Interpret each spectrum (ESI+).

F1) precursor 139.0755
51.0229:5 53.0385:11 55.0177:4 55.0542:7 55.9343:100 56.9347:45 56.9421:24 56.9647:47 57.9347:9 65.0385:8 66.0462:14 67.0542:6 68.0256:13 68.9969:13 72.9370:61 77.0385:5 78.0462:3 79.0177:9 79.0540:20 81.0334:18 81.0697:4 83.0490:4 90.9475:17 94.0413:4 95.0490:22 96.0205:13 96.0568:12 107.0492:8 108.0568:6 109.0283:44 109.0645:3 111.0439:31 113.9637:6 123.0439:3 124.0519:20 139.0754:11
C8H11O2+; most likely C8H10O2 as [M+H]+. No structure assigned. Much of the strong signal is not assigned to this ion. Observed at 651 s.

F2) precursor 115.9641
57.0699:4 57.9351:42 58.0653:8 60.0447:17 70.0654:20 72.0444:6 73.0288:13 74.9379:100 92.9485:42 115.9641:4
Probably not a sample metabolite as such: nickel adduct ion, NiC2H4NO+. Estimated probability 0.86. Observed at 652 s.

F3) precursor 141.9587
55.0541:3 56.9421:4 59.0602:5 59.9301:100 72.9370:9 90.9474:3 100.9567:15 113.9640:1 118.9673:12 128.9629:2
Reads as inorganic or metal-containing ion. Estimated probability 0.80. Observed at 653 s.

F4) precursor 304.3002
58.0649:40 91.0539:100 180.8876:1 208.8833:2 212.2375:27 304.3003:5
Likely Benzododecinium, CCCCCCCCCCCC[N+](C)(C)Cc1ccccc1 or a close isomer (C21H38N, [M]+). Class: Benzene and substituted derivatives. Estimated probability 0.82. Observed at 654 s.
Chance of each structure for C21H38N [M]+: 82% Benzododecinium, CCCCCCCCCCCC[N+](C)(C)Cc1ccccc1 | 18% something else

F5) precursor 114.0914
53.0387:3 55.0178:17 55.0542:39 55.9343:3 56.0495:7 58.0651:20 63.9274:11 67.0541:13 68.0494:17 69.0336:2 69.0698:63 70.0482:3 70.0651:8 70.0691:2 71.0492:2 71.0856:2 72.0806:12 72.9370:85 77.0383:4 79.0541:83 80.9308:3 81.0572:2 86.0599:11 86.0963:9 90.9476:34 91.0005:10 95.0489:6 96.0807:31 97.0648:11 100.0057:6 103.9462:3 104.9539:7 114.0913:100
C6H12NO+; most likely C6H11NO as [M+H]+. No structure assigned. Estimated probability 0.79. Observed at 654 s.
Chance of each structure: 12% Caprolactam, OC1=NCCCCC1 as [M+H]+ | 4% Aminocaproic acid, NCCCCCC(=O)O as [M+H-H2O]+ | 4% Leucine, CC(C)CC(N)C(=O)O as [M+H-H2O]+ | 3% 3-iminohexan-2-one, CCCC(=N)C(C)=O as [M+H]+ | 77% something else

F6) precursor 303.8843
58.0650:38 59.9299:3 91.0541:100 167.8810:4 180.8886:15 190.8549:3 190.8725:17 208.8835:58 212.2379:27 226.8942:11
Reads as inorganic or metal-containing ion. This scan alone may not settle the call. Estimated probability 0.78. Observed at 655 s.

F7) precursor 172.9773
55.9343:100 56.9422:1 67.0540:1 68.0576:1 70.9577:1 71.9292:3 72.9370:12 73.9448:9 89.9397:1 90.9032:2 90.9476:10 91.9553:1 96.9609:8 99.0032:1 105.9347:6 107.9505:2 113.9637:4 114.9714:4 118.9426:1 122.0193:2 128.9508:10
Reads as inorganic or metal-containing ion. Estimated probability 0.80. Observed at 656 s.

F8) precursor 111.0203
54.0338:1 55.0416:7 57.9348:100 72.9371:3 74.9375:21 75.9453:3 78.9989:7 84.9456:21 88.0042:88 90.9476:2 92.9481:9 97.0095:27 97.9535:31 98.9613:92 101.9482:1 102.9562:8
Reads as inorganic or metal-containing ion. Estimated probability 0.80. Observed at 656 s.

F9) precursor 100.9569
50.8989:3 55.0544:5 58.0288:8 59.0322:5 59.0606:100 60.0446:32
No confident match or formula. Observed at 658 s.

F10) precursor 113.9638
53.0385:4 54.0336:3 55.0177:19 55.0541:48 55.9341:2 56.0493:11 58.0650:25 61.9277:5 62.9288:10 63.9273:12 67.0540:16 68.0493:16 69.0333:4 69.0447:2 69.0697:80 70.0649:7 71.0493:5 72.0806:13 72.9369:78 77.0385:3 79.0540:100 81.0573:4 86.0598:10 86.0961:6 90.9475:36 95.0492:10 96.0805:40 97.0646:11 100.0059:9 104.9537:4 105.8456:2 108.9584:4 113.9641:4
Unknown. Observed at 658 s.

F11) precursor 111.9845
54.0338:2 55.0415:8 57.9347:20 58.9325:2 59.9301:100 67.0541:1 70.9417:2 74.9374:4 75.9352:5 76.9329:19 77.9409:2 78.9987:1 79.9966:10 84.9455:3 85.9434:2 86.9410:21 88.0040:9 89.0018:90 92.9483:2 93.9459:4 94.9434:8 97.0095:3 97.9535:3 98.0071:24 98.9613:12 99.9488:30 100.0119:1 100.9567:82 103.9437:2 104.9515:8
Reads as inorganic or metal-containing ion. Estimated probability 0.80. Observed at 659 s.

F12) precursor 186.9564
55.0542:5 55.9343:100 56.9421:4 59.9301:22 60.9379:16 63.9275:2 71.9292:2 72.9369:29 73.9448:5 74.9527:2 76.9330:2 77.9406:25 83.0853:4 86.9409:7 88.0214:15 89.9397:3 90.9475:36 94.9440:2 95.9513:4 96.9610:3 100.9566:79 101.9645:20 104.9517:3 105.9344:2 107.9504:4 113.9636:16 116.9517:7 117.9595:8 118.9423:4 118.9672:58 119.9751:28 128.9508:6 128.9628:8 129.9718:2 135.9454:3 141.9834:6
Reads as inorganic or metal-containing ion. Estimated probability 0.80. Observed at 660 s.

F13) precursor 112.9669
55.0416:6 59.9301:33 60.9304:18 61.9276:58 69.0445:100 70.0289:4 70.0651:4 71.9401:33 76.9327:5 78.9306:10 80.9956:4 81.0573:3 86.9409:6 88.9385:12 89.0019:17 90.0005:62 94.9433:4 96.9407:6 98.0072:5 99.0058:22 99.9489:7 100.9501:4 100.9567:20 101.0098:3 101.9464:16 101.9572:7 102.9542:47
Reads as inorganic or metal-containing ion. Estimated probability 0.80. Observed at 661 s.

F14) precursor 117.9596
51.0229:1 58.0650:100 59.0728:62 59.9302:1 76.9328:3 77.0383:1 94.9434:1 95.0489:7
Not annotated. Observed at 663 s.

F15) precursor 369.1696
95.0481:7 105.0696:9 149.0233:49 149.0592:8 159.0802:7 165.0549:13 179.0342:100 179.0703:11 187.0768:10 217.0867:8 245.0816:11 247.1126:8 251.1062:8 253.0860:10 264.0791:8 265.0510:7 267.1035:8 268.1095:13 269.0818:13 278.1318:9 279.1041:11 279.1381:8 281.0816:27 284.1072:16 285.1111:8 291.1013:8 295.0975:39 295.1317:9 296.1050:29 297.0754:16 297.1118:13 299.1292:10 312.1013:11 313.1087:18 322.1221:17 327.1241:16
C22H25O5+; most likely C22H24O5 as [M+H]+. No structure assigned. Estimated probability 0.79. Observed at 665 s.
Chance of each structure for C22H24O5 [M+H]+: 9% 4-O-methylxanthohumol, COc1ccc(C=CC(=O)c2c(OC)cc(O)c(CC=C(C)C)c2O)cc1 | 8% Flowerine, COc1ccc(C2CC(=O)c3c(O)cc(OC)c(CC=C(C)C)c3O2)cc1 | 5% COc1ccccc1C=CC(=O)c1c(OC)cc(O)c(CC=C(C)C)c1O | 78% something else

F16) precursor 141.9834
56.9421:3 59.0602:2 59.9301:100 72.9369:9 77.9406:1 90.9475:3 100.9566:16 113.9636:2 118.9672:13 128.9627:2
Reads as inorganic or metal-containing ion. Estimated probability 0.80. Observed at 665 s.

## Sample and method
Species: Piper
Instrument: Orbitrap ID-X
Preparation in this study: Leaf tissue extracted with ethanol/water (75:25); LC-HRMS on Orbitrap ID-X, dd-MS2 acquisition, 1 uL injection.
Extract: ethanol/water 75:25
Method: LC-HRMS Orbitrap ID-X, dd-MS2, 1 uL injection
Material: leaf
Study: Piper Plants LC-HRMS Screening
